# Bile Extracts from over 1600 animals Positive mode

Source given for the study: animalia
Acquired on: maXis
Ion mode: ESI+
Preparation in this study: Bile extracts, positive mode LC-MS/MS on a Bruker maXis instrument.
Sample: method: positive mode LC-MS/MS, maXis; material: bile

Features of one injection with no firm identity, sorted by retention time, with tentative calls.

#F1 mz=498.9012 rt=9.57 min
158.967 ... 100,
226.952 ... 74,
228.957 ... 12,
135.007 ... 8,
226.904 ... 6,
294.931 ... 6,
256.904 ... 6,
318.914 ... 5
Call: Reads as inorganic or metal-containing ion.

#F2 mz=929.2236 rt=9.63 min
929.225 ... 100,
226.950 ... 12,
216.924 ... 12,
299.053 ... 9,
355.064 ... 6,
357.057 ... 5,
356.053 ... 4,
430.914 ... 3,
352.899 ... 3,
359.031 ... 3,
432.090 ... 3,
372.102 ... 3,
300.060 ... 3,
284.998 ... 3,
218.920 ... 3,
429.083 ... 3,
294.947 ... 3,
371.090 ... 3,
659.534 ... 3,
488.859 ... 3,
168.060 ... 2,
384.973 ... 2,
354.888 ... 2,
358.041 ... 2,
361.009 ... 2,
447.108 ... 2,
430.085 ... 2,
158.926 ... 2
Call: Reads as siloxane background ion. A better scan would help confirm this.

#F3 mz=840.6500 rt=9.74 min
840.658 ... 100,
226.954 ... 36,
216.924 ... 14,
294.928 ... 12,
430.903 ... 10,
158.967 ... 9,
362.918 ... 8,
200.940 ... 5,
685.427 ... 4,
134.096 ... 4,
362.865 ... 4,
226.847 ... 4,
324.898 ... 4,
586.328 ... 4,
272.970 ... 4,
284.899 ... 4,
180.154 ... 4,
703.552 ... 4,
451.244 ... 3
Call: Best ion formula, uncertain: C48H90NO10+. A better scan would help confirm this.

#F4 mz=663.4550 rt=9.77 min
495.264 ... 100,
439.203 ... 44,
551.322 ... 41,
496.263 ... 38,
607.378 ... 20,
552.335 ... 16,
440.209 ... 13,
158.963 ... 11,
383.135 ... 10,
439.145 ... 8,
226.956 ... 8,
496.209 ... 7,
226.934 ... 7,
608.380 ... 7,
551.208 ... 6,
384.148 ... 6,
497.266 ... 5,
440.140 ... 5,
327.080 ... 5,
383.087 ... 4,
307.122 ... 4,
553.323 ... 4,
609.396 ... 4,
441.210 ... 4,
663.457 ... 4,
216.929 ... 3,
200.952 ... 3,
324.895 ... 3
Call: [M+H]+ of C42H63O4P, probably Tris(2,4-di-tert-butylphenyl)phosphate, CC(C)(C)c1ccc(OP(=O)(Oc2ccc(C(C)(C)C)cc2C(C)(C)C)Oc2ccc(C(C)(C)C)cc2C(C)(C)C)c(C(C)(C)C)c1. Likely class: Organic phosphoric acids and derivatives.
Candidates for C42H63O4P [M+H]+, with the chance of each: Tris(2,4-di-tert-butylphenyl)phosphate, CC(C)(C)c1ccc(OP(=O)(Oc2ccc(C(C)(C)C)cc2C(C)(C)C)Oc2ccc(C(C)(C)C)cc2C(C)(C)C)c(C(C)(C)C)c1 (0.80); other (0.20)
Assigned peaks: 439.203: C26H32O4P+; 440.209: C26H33O4P+•; 495.264: C30H40O4P+ (C12H24 lost); 552.335: C34H49O4P+•; 663.457: precursor

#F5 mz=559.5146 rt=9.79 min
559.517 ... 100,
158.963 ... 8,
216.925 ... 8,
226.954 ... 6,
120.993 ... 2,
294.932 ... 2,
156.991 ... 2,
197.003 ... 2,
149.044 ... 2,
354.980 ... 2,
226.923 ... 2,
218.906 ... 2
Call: Reads as inorganic or metal-containing ion.

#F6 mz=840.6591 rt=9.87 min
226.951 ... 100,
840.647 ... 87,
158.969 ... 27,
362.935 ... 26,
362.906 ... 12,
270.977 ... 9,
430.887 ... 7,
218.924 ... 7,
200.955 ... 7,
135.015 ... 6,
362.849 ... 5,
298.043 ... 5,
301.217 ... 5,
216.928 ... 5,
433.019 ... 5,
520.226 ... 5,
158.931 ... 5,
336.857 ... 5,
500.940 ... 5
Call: Best ion formula, uncertain: C48H90NO10+. A better scan would help confirm this. Some main peaks are unassigned, so the spectrum may be mixed.

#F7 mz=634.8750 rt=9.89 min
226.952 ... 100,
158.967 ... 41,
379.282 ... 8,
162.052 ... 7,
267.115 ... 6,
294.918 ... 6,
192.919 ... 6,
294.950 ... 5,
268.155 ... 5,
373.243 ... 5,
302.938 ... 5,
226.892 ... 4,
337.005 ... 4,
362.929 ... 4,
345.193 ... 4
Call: Reads as inorganic or metal-containing ion.

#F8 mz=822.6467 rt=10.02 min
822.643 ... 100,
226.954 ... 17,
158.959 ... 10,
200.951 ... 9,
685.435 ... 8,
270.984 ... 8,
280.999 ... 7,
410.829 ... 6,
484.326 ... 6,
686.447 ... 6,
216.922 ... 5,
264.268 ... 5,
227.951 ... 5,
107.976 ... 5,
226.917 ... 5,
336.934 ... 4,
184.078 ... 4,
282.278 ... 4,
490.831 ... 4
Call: Best ion formula, uncertain: C46H89NNaO9+. A better scan would help confirm this.

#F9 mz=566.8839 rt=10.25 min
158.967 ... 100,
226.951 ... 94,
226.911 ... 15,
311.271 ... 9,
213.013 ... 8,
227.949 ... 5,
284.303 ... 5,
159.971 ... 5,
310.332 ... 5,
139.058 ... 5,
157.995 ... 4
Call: Reads as inorganic or metal-containing ion.

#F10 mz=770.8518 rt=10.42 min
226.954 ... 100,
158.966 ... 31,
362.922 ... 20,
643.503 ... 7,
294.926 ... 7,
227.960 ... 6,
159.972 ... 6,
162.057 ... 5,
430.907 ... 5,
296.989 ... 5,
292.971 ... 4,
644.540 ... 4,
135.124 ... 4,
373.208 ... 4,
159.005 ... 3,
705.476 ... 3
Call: Probably not a sample metabolite as such: salt cluster ion, C11H7O18F6Na10+. A better scan would help confirm this.

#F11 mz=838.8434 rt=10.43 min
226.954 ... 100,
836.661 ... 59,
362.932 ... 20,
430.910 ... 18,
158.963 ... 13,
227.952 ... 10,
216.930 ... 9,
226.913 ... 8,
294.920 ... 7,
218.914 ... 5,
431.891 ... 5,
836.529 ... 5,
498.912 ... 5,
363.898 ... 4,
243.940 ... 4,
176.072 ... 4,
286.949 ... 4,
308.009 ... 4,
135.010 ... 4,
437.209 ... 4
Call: Probably not a sample metabolite as such: salt cluster ion, C12H8O20F6Na11+. A better scan would help confirm this.

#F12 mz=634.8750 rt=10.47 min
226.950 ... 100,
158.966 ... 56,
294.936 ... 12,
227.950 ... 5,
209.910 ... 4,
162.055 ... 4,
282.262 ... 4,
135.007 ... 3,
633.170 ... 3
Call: Reads as inorganic or metal-containing ion.

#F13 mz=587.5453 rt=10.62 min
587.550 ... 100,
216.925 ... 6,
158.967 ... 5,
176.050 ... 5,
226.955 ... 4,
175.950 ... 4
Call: Reads as inorganic or metal-containing ion. A better scan would help confirm this.

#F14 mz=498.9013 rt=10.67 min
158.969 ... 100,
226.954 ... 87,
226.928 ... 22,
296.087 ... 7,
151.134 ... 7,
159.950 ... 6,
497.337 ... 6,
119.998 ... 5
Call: Reads as inorganic or metal-containing ion.

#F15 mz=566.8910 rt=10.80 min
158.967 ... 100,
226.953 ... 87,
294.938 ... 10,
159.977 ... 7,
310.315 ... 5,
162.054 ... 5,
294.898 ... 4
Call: Reads as inorganic or metal-containing ion.

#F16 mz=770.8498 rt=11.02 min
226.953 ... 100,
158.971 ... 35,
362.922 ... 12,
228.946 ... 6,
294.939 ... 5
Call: Probably not a sample metabolite as such: salt cluster ion, C11H7O18F6Na10+.

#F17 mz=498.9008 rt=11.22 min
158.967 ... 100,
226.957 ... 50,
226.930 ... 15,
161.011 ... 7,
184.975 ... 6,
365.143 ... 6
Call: Reads as inorganic or metal-containing ion.

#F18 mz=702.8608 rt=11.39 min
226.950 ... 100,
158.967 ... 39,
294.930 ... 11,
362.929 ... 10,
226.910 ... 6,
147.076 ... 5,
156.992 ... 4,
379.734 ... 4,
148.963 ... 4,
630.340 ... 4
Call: Probably not a sample metabolite as such: salt cluster ion, C7H14O21P2Na9+. A better scan would help confirm this.

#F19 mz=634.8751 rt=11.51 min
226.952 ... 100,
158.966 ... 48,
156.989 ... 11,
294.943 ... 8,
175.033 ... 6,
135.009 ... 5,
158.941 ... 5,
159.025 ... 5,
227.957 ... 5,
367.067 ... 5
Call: Reads as inorganic or metal-containing ion.
